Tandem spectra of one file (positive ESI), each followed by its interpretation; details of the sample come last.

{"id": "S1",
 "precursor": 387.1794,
 "data": [[105.071,100,"C8H9+"],[387.181,96,"C22H27O6+ (precursor)"],[121.067,8],[369.239,6],[289.061,6],[119.049,5,"C8H7O+"],[289.082,4],[79.057,4],[281.104,3],[147.069,3],[93.073,3],[197.142,3],[176.878,3],[138.943,2],[369.015,2],[103.050,2],[129.054,2],[368.997,2]]}
Assignment: Ion C22H27O6+, likely [M+H]+ of C22H26O6; structure open. This scan alone may not settle the call. Eluted at 0.5 min.
Ranked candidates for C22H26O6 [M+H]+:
Cc1ccc(C2OC3COC(c4ccc(C)cc4)OC3C(C(O)CO)O2)cc1, p=42%
Cc1ccccc1C1OC2COC(c3ccccc3C)OC2C(C(O)CO)O1, p=6%
Cc1ccc(C2OCC(C3OC(c4ccc(C)cc4)OC3C(O)CO)O2)cc1, p=3%
Cc1ccc(C2OCC(C(O)C(O)C3COC(c4ccc(C)cc4)O3)O2)cc1, p=3%
other, p=46%

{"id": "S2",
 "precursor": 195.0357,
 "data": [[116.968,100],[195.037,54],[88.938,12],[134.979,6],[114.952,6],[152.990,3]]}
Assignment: Likely inorganic or metal-containing ion. Eluted at 1.2 min.

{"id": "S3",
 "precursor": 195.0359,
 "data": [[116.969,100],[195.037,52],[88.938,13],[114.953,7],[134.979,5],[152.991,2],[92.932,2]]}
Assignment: Likely inorganic or metal-containing ion. Eluted at 2.1 min.

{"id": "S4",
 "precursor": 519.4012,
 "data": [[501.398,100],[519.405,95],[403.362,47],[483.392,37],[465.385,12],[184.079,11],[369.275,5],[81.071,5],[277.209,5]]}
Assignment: Tentative composition C32H55O5+. Another ion of the same compound would help confirm this. Eluted at 1.3 min.

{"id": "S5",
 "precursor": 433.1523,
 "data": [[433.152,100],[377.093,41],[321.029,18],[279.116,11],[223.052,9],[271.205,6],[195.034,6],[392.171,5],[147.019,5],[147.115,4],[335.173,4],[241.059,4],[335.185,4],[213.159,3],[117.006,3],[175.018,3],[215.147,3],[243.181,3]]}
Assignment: Neutral losses: C4H8 to 377.093. Formula candidates: C20H25N4O5S+ (score 0.22, explains 85%). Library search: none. Eluted at 2.3 min.

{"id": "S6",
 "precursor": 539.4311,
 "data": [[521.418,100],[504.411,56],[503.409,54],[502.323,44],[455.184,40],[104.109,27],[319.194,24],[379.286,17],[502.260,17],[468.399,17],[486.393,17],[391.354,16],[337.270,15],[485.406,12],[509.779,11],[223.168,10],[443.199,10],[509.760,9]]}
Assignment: Tentative composition C32H59O6+. This scan alone may not settle the call. Eluted at 1.4 min.

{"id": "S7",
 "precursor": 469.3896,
 "data": [[469.389,100,"C28H53O5+ (precursor)"],[433.367,96,"C28H49O3+ loss of 2 H2O"],[415.357,87,"C28H47O2+ loss of 3 H2O"],[451.383,14],[397.348,12,"C28H45O+ loss of H8O4"],[291.229,11],[367.355,10,"C24H47O2+ loss of C4H6O3"],[405.371,9,"C27H49O2+ loss of CH2O2 + H2O"],[331.332,9],[451.168,8],[391.363,7],[293.250,7,"C19H33O2+ loss of C9H20O3"],[387.358,6],[451.367,5],[135.118,5,"C10H15+"],[281.236,4],[221.195,4],[175.142,4]]}
Assignment: Ion C28H53O5+, likely [M+H]+ of C28H52O5; structure open. Eluted at 1.6 min.

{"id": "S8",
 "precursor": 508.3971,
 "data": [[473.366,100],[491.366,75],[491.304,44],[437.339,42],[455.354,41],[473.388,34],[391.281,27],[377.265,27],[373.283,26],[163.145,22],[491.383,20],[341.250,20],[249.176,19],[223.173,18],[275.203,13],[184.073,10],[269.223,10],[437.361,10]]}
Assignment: Tentative composition C30H54NO5+. Eluted at 1.3 min.

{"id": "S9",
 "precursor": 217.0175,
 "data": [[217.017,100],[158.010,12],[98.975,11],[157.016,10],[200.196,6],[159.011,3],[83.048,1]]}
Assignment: Reads as iron adduct ion (FeC10H11NO+). Eluted at 1.2 min.

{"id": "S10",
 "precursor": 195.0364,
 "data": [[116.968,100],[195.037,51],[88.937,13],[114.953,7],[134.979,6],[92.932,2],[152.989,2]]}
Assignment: Likely inorganic or metal-containing ion. Eluted at 2.5 min.

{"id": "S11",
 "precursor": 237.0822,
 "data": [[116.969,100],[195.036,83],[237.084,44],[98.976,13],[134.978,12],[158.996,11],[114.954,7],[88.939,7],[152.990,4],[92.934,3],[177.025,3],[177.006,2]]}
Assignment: Reads as calcium adduct ion (CaC8H21O3S+). Eluted at 1.0 min.

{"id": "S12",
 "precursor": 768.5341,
 "data": [[376.260,100,"C21H34N3O3+"],[393.287,54,"C21H37N4O3+"],[768.539,15,"C42H70N7O6+ (precursor)"],[751.512,8,"C42H67N6O6+ loss of NH3"]]}
Assignment: Tentative composition C42H70N7O6+. Another ion of the same compound would help confirm this. Eluted at 0.8 min.

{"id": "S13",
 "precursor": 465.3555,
 "data": [[447.350,100,"C28H47O4+ loss of H2O"],[465.360,44,"C28H49O5+ (precursor)"],[351.252,16,"C21H35O4+ loss of C7H14O"],[257.191,14],[448.358,14,"C28H48O4+•"],[429.357,13],[411.334,13],[403.344,13],[271.207,11],[319.236,8],[135.084,7],[59.062,7],[429.325,4],[273.180,4],[237.188,3],[195.030,3],[159.123,3]]}
Assignment: Tentative composition C28H49O5+. Eluted at 1.1 min.
Ranked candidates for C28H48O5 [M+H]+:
CCCCOC(=O)CCC(C)C1CCC2C3C(O)CC4CC(O)CCC4(C)C3CC(O)C12C, p=12%
CCOC(=O)CCC(C)C1CCC2C3C(O)C(CC)C4CC(O)CCC4(C)C3CC(O)C12C, p=5%
CCCCCCCCCCCCCCC1C(=O)OC2OC3(C)CCC4C(C)CCC1C24OO3, p=4%
other, p=79%

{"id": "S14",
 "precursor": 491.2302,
 "data": [[435.169,100,"C19H33O7P2+ loss of C4H8"],[229.001,45,"C5H11O6P2+"],[183.042,16],[491.231,14,"C23H41O7P2+ (precursor)"],[379.104,11],[165.031,9,"C5H10O4P+"],[147.019,4],[117.010,4],[417.159,3],[159.019,2]]}
Assignment: Tentative composition C23H41O7P2+. Class: Benzene and substituted derivatives. Eluted at 2.0 min.

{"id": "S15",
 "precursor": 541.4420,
 "data": [[505.424,100,"C32H57O4+ loss of 2 H2O"],[541.440,65],[523.436,55,"C32H59O5+ loss of H2O"],[506.432,43,"C32H58O4+•"],[393.163,42],[524.436,38],[281.248,34,"C18H33O2+"],[488.408,24],[219.173,20],[483.371,19,"C28H51O6+ loss of C4H10"],[470.399,19],[469.407,19,"C32H53O2+ loss of H8O4"],[225.187,16,"C14H25O2+"],[261.219,14],[411.163,14],[317.268,12,"C18H37O4+"],[328.199,11],[481.160,9]]}
Assignment: Ion C32H61O6+, likely [M+H]+ of C32H60O6; structure open. Eluted at 2.0 min.

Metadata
Organism: Homo sapiens
Clinical group: bipolar disorder (type I)
Method: positive mode QTOF
Material: fasted plasma
Dataset: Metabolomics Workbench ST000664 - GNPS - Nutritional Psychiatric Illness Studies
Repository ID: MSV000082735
